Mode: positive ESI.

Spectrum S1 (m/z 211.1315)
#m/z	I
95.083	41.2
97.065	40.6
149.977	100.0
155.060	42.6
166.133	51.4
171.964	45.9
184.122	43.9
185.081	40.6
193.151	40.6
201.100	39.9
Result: Small ions: 166.133 C9H16N3+. Retention 1.4 min.

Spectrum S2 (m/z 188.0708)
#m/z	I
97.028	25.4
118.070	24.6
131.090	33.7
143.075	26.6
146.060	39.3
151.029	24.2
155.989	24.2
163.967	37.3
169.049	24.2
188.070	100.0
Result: Best ion formula, uncertain: C11H10NO2+. Much of the strong signal is not assigned to this ion. Retention 1.5 min.

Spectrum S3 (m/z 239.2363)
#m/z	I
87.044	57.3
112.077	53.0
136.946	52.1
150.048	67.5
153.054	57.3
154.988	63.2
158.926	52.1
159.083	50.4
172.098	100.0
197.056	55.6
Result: Unknown. Retention 2.6 min.

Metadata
Source: Homo sapiens
MS platform: maXis
Preparation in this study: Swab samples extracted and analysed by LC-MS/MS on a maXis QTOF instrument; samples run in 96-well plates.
Material: skin of right hand
Dataset: Amazon skin and environmental samples
Repository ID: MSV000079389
